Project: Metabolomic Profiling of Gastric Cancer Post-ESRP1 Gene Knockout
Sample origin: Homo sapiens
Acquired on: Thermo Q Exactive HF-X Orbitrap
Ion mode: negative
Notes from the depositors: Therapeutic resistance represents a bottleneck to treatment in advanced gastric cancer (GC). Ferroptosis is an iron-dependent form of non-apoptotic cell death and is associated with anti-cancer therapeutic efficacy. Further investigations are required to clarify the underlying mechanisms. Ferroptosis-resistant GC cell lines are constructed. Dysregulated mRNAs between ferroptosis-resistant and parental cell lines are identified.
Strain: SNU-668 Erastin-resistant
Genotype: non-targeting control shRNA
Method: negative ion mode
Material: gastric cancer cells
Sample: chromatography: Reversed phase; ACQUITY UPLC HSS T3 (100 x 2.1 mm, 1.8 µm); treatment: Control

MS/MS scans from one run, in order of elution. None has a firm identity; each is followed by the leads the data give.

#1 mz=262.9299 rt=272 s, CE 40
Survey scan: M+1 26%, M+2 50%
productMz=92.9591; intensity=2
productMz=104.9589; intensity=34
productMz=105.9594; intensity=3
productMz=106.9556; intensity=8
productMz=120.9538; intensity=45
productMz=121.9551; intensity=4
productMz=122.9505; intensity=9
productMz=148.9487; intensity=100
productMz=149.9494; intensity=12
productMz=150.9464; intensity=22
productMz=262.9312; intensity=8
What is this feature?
Likely inorganic or metal-containing ion. Confidence 0.80.

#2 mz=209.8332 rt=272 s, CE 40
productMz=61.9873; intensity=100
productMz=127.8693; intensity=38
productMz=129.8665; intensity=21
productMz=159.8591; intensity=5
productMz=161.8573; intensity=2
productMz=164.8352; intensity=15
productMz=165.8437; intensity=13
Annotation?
Likely inorganic or metal-containing ion. Confidence 0.80. The spectrum may be mixed.

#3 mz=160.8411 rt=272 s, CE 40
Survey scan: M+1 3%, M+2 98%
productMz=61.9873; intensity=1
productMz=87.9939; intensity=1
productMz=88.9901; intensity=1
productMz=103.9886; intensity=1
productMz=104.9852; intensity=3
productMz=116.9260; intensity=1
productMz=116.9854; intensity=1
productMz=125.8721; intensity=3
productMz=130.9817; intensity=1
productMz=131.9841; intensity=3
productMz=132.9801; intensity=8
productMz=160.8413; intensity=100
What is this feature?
Likely inorganic or metal-containing ion. Confidence 0.80.

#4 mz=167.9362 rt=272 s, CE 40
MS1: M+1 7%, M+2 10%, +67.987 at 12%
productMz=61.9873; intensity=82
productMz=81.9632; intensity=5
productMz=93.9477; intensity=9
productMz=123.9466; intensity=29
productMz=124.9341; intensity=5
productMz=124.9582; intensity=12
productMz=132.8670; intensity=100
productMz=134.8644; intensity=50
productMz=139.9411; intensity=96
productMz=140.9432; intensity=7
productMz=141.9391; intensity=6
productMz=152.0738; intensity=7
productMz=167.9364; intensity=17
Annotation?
Likely inorganic or metal-containing ion. Confidence 0.80.

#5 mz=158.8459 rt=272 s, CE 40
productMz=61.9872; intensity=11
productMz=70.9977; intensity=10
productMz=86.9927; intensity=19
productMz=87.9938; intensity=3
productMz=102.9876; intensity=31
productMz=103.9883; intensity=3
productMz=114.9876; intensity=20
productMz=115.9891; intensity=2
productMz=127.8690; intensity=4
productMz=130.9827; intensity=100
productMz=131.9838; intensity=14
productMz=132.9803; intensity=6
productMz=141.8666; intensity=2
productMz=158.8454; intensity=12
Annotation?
Likely inorganic or metal-containing ion. A better scan would help confirm this. Confidence 0.78. The spectrum may be mixed.

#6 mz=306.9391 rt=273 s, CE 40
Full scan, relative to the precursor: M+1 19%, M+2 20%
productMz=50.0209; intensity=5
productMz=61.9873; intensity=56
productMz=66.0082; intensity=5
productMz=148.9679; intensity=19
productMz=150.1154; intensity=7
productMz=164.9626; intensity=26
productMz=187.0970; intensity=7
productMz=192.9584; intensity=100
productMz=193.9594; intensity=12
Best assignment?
Likely inorganic or metal-containing ion. Confidence 0.80.

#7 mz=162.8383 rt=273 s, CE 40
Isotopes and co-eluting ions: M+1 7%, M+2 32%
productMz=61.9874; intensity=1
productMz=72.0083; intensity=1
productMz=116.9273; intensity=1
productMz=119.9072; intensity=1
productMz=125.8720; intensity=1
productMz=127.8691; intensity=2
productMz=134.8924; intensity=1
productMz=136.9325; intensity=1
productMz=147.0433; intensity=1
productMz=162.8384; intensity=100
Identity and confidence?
Likely inorganic or metal-containing ion. Confidence 0.80.

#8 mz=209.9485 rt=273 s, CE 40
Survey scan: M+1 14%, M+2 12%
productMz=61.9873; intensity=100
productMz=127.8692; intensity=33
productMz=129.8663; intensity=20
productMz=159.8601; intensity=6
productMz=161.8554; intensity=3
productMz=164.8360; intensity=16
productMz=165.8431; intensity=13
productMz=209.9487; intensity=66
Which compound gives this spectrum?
Likely inorganic or metal-containing ion. Confidence 0.80.

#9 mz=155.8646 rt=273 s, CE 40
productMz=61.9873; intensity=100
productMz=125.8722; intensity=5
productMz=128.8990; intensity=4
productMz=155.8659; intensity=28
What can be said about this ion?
Likely inorganic or metal-containing ion. Confidence 0.80. The spectrum may be mixed.

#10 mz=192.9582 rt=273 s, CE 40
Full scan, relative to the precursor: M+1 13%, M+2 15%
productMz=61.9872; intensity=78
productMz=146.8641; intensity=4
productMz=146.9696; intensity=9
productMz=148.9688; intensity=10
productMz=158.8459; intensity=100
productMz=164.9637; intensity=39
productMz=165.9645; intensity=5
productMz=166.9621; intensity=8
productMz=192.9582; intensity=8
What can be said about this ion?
Likely inorganic or metal-containing ion. Confidence 0.80.

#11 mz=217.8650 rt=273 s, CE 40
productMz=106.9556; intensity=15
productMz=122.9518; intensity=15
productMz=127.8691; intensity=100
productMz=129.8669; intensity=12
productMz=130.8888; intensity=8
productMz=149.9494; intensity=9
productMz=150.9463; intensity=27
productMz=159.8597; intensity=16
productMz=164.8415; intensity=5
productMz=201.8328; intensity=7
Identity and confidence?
Likely inorganic or metal-containing ion. Confidence 0.80.

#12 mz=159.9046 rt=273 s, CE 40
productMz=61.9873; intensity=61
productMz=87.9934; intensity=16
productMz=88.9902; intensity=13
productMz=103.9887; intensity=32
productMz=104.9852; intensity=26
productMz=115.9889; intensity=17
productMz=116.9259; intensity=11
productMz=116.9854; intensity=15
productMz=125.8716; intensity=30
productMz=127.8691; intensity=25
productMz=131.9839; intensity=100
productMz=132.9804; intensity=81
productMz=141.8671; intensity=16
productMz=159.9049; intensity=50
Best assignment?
Likely inorganic or metal-containing ion. Confidence 0.80. The spectrum may be mixed.

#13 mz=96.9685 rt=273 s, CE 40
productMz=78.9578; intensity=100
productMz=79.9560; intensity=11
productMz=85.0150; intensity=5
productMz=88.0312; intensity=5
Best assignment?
Likely inorganic or metal-containing ion. Confidence 0.65. The spectrum may be mixed.

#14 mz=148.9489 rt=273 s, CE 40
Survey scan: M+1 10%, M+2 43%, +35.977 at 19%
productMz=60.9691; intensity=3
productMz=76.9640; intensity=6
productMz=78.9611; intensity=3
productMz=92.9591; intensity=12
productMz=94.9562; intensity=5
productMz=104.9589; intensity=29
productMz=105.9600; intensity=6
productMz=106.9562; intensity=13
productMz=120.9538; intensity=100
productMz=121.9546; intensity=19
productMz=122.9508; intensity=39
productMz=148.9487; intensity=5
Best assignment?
Likely inorganic or metal-containing ion. Confidence 0.80.

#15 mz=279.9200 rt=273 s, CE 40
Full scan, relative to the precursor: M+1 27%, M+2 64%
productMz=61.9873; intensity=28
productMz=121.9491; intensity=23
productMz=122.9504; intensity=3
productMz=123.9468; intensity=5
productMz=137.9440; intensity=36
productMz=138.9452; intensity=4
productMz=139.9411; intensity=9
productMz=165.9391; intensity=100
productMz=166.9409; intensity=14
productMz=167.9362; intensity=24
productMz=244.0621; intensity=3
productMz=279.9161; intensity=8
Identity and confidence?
Likely inorganic or metal-containing ion. Confidence 0.80.

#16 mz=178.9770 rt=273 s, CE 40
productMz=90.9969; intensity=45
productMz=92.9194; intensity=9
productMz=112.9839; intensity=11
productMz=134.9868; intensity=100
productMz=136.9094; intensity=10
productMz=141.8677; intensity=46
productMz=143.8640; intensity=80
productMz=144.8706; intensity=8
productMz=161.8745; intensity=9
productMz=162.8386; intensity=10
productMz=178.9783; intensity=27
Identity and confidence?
Likely inorganic or metal-containing ion. Confidence 0.80.

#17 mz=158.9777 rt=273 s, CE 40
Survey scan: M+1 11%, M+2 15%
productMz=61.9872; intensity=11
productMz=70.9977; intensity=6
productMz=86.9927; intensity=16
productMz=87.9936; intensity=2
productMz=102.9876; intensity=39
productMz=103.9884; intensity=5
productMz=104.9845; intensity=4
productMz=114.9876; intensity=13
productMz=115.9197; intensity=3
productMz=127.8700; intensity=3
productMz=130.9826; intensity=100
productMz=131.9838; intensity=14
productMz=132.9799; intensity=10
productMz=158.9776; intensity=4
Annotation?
Mass differences fit CO to 130.9826, CO2 to 114.9876.

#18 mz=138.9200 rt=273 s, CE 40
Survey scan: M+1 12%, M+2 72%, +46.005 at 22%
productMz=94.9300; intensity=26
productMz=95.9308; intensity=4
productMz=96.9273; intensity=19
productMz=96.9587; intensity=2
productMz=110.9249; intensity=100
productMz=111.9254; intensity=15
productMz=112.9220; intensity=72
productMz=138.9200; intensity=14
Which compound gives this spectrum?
Likely inorganic or metal-containing ion. Confidence 0.80.

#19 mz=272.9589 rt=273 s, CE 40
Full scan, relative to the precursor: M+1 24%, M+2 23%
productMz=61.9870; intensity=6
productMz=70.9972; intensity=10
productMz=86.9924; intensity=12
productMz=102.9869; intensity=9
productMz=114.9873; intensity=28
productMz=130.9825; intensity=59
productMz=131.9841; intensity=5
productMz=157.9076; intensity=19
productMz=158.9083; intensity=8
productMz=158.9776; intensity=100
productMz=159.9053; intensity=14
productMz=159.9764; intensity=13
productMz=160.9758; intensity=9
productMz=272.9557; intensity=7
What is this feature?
Likely inorganic or metal-containing ion. Confidence 0.80.

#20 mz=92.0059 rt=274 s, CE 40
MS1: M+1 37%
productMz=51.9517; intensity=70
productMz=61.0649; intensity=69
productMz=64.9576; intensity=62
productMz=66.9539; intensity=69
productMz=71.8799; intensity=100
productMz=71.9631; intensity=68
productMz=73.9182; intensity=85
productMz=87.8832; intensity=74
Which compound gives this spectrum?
Likely inorganic or metal-containing ion. Confidence 0.65.

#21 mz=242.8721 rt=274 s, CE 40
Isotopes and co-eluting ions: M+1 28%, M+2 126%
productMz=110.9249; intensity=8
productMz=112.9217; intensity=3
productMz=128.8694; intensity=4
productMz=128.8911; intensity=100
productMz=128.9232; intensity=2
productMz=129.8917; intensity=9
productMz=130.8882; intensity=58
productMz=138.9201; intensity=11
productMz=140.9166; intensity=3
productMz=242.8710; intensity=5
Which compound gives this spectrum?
Likely inorganic or metal-containing ion. Confidence 0.80.

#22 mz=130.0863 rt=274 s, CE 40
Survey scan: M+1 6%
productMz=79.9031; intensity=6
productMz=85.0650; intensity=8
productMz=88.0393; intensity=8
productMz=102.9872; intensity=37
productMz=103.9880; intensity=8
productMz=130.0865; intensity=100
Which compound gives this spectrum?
Mass differences fit C3H6 to 88.0393, CH3NO to 85.0650.

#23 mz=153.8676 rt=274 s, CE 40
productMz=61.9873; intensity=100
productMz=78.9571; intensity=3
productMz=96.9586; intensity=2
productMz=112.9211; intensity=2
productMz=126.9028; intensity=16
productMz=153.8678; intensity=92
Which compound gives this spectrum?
Likely inorganic or metal-containing ion. Confidence 0.80.

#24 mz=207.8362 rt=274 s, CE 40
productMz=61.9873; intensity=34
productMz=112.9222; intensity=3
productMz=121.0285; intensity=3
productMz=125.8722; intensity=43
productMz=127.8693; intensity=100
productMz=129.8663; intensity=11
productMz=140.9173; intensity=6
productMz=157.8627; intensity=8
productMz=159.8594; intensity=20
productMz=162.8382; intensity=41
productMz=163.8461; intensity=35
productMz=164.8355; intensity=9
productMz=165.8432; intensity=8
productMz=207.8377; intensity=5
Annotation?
Likely inorganic or metal-containing ion. Confidence 0.80.

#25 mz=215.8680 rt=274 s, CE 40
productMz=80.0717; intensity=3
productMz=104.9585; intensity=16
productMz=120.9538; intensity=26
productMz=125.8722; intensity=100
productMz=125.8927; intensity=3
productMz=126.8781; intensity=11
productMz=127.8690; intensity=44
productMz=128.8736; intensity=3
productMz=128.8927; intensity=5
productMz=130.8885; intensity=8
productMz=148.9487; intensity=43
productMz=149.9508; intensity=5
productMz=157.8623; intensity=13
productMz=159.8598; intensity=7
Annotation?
Likely inorganic or metal-containing ion. Confidence 0.80.

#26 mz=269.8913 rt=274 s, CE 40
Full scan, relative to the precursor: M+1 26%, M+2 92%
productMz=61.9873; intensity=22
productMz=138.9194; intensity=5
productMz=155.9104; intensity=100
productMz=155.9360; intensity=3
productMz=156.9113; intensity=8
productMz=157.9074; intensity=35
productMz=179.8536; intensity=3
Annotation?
Likely inorganic or metal-containing ion. Confidence 0.80.

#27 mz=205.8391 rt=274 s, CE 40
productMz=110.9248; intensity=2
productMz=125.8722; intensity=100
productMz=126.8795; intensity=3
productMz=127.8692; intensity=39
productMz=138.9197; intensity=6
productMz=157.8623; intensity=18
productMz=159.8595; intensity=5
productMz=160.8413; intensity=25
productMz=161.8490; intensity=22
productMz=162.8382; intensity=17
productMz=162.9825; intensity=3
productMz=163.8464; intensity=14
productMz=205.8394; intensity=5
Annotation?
Likely inorganic or metal-containing ion. Confidence 0.80.

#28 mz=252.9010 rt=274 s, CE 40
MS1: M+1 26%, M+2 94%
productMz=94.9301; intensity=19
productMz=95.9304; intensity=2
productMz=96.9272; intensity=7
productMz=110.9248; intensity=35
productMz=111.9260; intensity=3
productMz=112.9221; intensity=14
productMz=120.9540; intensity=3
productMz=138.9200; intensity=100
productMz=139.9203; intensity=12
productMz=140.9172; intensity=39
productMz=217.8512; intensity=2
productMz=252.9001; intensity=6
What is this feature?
Likely inorganic or metal-containing ion. Confidence 0.80.

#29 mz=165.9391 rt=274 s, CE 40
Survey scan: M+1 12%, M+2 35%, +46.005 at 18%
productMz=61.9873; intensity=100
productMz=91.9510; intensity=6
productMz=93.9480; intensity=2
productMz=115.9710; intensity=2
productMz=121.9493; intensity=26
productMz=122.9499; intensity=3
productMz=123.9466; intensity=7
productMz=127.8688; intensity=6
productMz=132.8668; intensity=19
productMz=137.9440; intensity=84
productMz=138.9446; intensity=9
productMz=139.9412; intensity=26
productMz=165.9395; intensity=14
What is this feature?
Likely inorganic or metal-containing ion. Confidence 0.80.
